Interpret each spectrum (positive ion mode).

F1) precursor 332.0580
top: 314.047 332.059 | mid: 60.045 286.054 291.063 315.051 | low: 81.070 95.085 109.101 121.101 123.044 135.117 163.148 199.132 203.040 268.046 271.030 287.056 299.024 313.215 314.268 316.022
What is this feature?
Ion formula probably C16H14NO5S+. Confidence 0.51. Eluted at 4.8 min.
Peak assignments: m/z 60.045 C2H6NO+; m/z 314.047 C16H12NO4S+ (loss of H2O); m/z 332.059 C16H14NO5S+ (precursor)
Candidates for C16H13NO5S [M+H]+, with the chance of each: Altenusinoide B, COc1cc(O)c(C(=O)O)c(-c2cc(O)c3ncsc3c2C)c1 0.16; Altenusinoide A, COc1cc(O)c(C(=O)O)c(-c2c(C)cc(O)c3ncsc23)c1 0.10; not listed 0.74

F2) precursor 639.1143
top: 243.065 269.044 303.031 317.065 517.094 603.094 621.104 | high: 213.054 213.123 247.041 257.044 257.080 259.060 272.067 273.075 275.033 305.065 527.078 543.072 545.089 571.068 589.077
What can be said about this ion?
Mass differences fit H2O to 621.104, 2 H2O to 603.094. Eluted at 4.8 min.

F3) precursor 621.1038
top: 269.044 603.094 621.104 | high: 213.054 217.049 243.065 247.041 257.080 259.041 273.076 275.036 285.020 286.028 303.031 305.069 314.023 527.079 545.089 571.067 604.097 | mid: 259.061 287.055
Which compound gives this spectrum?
Tentative formulas, best first: C22H25N2O19+ (score 0.56, explains 96%); C23H29N2O14S2+ (score 0.11, explains 96%). If right, neutral C22H24N2O19, [M+H]+. Assuming C22H25N2O19+: main product ions: 603.094 C22H23N2O18+, 571.067 C21H19N2O17+, 545.089 C20H21N2O16+, 527.079 C20H19N2O15+, 287.055 C15H11O6+, 285.020 C6H9N2O11+, 275.036 C5H11N2O11+, 273.076 C15H13O5+, 269.044 C15H9O5+, 257.080 C15H13O4+, 243.065 C14H11O4+, 217.049 C12H9O4+, 213.054 C13H9O3+. Mass differences fit H2O to 603.094. Eluted at 4.8 min.

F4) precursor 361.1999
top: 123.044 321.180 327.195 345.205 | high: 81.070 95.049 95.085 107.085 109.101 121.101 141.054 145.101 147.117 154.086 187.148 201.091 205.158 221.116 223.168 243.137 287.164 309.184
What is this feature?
Composition C21H29O5+; not identified further. Confidence 1.00. Eluted at 4.8 min.
Peak assignments: m/z 81.070 C6H9+; m/z 95.049 C6H7O+; m/z 95.085 C7H11+; m/z 107.085 C8H11+; m/z 109.101 C8H13+; m/z 121.101 C9H13+; m/z 123.044 C7H7O2+; m/z 141.054 C7H9O3+; m/z 145.101 C11H13+; m/z 147.117 C11H15+; m/z 187.148 C14H19+ (loss of C7H10O5); m/z 201.091 C13H13O2+ (loss of C8H16O3); m/z 205.158 C14H21O+ (loss of C7H8O4); m/z 221.116 C13H17O3+ (loss of C8H12O2); m/z 223.168 C14H23O2+ (loss of C7H6O3); m/z 243.137 C16H19O2+ (loss of C5H10O3); m/z 287.164 C18H23O3+ (loss of C3H6O2)

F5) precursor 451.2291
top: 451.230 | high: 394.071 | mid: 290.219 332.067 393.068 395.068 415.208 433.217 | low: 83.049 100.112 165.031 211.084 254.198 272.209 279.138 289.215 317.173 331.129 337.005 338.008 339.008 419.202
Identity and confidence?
Ion formula probably C22H36NaO8+. A better scan would help confirm this. Eluted at 4.9 min.

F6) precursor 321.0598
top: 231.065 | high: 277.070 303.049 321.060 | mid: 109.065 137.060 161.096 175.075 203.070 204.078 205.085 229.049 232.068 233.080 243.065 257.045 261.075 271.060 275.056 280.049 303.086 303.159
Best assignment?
[M+H]+ of C15H12O8; a weak lead is alternarian acid, COc1cc(O)c(C(=O)O)c(-c2c(C)cc(C(=O)O)oc2=O)c1 or something close to it. Confidence 0.53. Eluted at 4.9 min.
Peak assignments: m/z 109.065 C7H9O+; m/z 137.060 C8H9O2+ (loss of C7H4O6); m/z 175.075 C11H11O2+ (loss of C4H2O6); m/z 203.070 C12H11O3+ (loss of C3H2O5); m/z 205.085 C12H13O3+ (loss of C3O5); m/z 229.049 C13H9O4+ (loss of C2H4O4); m/z 231.065 C13H11O4+ (loss of C2H2O4); m/z 233.080 C13H13O4+ (loss of C2O4); m/z 243.065 C14H11O4+ (loss of CH2O4); m/z 257.045 C14H9O5+ (loss of CH2O2 + H2O); m/z 277.070 C14H13O6+ (loss of CO2); m/z 303.049 C15H11O7+ (loss of H2O); m/z 321.060 C15H13O8+ (precursor)
Candidates for C15H12O8 [M+H]+, with the chance of each: alternarian acid, COc1cc(O)c(C(=O)O)c(-c2c(C)cc(C(=O)O)oc2=O)c1 0.09; Alternatain B, COc1cc(O)c(C(=O)O)c(-c2cc(=O)oc(C(=O)O)c2C)c1 0.05; not listed 0.86

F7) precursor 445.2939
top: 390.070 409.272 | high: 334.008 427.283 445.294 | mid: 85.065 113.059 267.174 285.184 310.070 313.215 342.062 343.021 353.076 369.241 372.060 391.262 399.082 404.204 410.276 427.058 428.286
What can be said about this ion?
Likely formula C27H40O5 ([M+H]+, ion C27H41O5+). Eluted at 4.9 min.

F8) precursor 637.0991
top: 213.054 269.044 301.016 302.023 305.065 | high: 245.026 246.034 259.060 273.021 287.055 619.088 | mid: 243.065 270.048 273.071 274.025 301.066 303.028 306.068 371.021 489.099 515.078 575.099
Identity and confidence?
Tentative formulas, best first: C23H29N2O15S2+ (score 0.18, explains 100%). Mass differences fit H2O to 619.088. Eluted at 4.9 min.

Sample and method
Organism or sample type: Alternaria
MS platform: Q Exactive
Sample metadata: time: 3 weeks; material: fungal culture extract; extract: ethyl acetate; method: C18 reverse phase, positive ESI, Q Exactive
Title: Chemical and Genetic Fungal Diversity
MassIVE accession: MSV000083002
